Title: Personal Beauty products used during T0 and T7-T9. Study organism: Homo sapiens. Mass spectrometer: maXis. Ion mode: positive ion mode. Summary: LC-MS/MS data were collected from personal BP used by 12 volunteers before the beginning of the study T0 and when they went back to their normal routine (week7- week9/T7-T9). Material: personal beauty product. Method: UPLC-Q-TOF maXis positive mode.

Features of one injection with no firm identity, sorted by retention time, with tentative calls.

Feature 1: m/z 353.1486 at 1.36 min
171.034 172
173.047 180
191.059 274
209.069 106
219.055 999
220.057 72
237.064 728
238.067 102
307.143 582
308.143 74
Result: Best ion formula, uncertain: C20H21N2O4+. A better scan would help confirm this.
Assigned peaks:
- 191.059 C13H7N2+ loss of C7H14O4
- 237.064 C14H9N2O2+ loss of C6H12O2
- 307.143 C19H19N2O2+ loss of CH2O2

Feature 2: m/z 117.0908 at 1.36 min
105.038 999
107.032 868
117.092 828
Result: Best ion formula, uncertain: C6H13O2+. A better scan would help confirm this. Much of the strong signal is not assigned to this ion.

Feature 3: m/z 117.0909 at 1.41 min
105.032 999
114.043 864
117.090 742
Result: Best ion formula, uncertain: C6H13O2+. A better scan would help confirm this. Much of the strong signal is not assigned to this ion.

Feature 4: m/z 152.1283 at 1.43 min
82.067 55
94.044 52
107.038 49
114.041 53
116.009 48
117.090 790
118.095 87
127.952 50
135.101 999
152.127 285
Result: Ion C6H18NO3+, likely [M+NH4]+ of C6H14O3; structure open. Class: Organooxygen compounds.
Possible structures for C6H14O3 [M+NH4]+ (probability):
- 0.17 1,1'-oxydi-2-propanol, CC(O)COCC(C)O
- 0.12 poly(propylene glycol) macromolecule, CC(O)COC(C)CO
- 0.07 3-(3-hydroxypropoxy)propan-1-ol, OCCCOCCCO
- 0.64 other
Assigned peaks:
- 117.090 C6H13O2+ loss of H2O + NH3
- 135.101 C6H15O3+ loss of NH3
- 152.127 C6H18NO3+ (precursor)

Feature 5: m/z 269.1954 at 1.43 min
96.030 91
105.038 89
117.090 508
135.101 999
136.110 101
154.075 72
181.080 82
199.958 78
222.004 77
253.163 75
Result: Best ion formula, uncertain: C12H29O6+. Another ion of the same compound would help confirm this.
Assigned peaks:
- 117.090 C6H13O2+ loss of C6H16O4
- 135.101 C6H15O3+ loss of C6H14O3
- 253.163 C11H25O6+ loss of CH4

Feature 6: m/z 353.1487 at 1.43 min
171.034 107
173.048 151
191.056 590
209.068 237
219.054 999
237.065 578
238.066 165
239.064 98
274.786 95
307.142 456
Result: Best ion formula, uncertain: C20H21N2O4+.
Assigned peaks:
- 237.065 C14H9N2O2+ loss of C6H12O2
- 307.142 C19H19N2O2+ loss of CH2O2

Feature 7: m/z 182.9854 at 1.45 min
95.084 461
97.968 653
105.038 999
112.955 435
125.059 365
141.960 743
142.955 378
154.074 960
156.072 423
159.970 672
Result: Likely inorganic or metal-containing ion. A better scan would help confirm this.

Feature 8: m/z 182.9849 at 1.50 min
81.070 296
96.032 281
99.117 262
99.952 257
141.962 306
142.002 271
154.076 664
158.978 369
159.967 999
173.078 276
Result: Likely inorganic or metal-containing ion. A better scan would help confirm this.

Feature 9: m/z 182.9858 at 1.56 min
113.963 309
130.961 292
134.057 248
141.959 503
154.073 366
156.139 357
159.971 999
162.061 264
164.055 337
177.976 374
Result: Likely inorganic or metal-containing ion. A better scan would help confirm this.

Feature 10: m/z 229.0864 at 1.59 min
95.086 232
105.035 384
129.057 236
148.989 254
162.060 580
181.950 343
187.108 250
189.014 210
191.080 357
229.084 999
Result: Best ion formula, uncertain: C14H13O3+. A better scan would help confirm this. Much of the strong signal is not assigned to this ion.

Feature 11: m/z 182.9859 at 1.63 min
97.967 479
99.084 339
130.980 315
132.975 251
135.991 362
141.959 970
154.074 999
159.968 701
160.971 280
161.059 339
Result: Likely inorganic or metal-containing ion. A better scan would help confirm this.

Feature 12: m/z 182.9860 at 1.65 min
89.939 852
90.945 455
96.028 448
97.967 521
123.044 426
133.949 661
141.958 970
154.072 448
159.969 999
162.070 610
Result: Likely inorganic or metal-containing ion. A better scan would help confirm this.

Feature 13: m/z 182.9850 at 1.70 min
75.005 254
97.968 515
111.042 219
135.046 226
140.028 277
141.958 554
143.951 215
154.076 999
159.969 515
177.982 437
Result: Likely inorganic or metal-containing ion. A better scan would help confirm this.

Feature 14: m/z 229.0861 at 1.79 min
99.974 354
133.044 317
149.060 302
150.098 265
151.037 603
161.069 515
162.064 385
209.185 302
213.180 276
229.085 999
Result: Best ion formula, uncertain: C14H13O3+. A better scan would help confirm this. Much of the strong signal is not assigned to this ion.

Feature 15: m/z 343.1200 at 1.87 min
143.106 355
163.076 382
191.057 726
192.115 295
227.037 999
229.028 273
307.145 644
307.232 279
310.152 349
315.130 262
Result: Tentative formulas, best first: C19H20ClN2O2+ (70% of fragment height). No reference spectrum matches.

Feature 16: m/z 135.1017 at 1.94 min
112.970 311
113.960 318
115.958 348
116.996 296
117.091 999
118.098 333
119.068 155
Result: Precursor loses H2O to 117.091. Fragments with one fitting formula: 118.098 C4H12N3O+. No confident formula. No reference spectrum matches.

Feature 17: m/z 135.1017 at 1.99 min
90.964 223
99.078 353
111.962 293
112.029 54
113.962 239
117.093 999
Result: Composition C6H15O3+; not identified further. A better scan would help confirm this.

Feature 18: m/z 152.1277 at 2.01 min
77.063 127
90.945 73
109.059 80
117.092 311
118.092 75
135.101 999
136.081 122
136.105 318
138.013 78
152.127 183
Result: Ion C6H18NO3+, likely [M+NH4]+ of C6H14O3; structure open. A better scan would help confirm this.
Possible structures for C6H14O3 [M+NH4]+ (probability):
- 0.12 1,1'-oxydi-2-propanol, CC(O)COCC(C)O
- 0.09 poly(propylene glycol) macromolecule, CC(O)COC(C)CO
- 0.05 3-(3-hydroxypropoxy)propan-1-ol, OCCCOCCCO
- 0.74 other
Assigned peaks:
- 117.092 C6H13O2+ loss of H2O + NH3
- 135.101 C6H15O3+ loss of NH3
- 152.127 C6H18NO3+ (precursor)

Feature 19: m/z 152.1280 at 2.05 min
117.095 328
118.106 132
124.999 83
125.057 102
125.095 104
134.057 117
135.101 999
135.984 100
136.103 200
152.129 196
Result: Best ion formula, uncertain: C6H18NO3+. A better scan would help confirm this.
Assigned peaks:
- 135.101 C6H15O3+ loss of NH3
- 152.129 C6H18NO3+ (precursor)

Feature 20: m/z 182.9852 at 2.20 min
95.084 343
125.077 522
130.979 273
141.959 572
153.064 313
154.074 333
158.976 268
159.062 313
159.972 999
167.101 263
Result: Likely inorganic or metal-containing ion. A better scan would help confirm this.

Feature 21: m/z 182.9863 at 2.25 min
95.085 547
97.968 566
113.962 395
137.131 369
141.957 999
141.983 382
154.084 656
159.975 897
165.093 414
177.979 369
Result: Likely inorganic or metal-containing ion. A better scan would help confirm this.

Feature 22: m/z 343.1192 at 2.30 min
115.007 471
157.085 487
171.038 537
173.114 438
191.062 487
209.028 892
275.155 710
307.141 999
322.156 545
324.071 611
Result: Precursor loses HCl to 307.141. Fragments with one fitting formula: 171.038 C6H7N2O4+. No confident formula. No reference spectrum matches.

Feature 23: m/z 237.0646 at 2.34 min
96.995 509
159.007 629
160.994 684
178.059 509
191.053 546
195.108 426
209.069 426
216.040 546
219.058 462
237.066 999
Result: Precursor loses CO to 209.069. No confident formula. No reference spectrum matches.

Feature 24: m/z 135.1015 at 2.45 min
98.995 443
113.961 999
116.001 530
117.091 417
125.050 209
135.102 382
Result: Best ion formula, uncertain: C6H15O3+. A better scan would help confirm this. Much of the strong signal is not assigned to this ion.

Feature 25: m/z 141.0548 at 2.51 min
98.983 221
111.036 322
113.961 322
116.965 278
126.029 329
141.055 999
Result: Best ion formula, uncertain: C7H9O3+. The call may need more than this one scan. Much of the strong signal is not assigned to this ion.

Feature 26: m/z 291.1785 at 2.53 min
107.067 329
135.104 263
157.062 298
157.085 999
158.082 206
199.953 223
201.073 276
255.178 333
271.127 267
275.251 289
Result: Composition C12H28NaO6+; not identified further. Another ion of the same compound would help confirm this. Much of the strong signal is not assigned to this ion.

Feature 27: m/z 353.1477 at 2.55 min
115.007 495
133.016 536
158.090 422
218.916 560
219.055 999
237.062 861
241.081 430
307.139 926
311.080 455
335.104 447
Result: Best ion formula, uncertain: C20H21N2O4+. A better scan would help confirm this. Much of the strong signal is not assigned to this ion.

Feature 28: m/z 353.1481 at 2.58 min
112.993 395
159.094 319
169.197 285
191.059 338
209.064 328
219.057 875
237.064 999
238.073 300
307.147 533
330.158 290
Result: Best ion formula, uncertain: C20H21N2O4+. A better scan would help confirm this.

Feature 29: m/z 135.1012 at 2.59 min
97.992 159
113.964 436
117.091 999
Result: Ion C6H15O3+, likely [M+H]+ of C6H14O3; structure open.
Assigned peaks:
- 117.091 C6H13O2+ loss of H2O

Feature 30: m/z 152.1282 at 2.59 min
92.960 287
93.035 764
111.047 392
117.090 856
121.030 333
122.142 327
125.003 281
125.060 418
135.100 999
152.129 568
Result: Best ion formula, uncertain: C6H18NO3+. Much of the strong signal is not assigned to this ion.

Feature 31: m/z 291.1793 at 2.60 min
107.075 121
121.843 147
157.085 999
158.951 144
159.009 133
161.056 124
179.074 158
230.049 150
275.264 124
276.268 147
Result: Best ion formula, uncertain: C12H28NaO6+. Another ion of the same compound would help confirm this. Much of the strong signal is not assigned to this ion.

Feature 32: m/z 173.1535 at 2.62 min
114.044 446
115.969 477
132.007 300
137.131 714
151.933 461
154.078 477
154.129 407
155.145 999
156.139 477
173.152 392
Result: Best ion formula, uncertain: C10H21O2+.

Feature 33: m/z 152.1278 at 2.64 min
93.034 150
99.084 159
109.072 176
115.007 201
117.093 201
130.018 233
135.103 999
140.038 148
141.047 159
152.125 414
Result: Composition C6H18NO3+; not identified further. A better scan would help confirm this.

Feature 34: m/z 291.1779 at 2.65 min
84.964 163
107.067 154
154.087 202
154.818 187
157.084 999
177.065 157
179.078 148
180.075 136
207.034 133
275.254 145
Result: Best ion formula, uncertain: C12H28NaO6+. Another ion of the same compound would help confirm this. Much of the strong signal is not assigned to this ion.
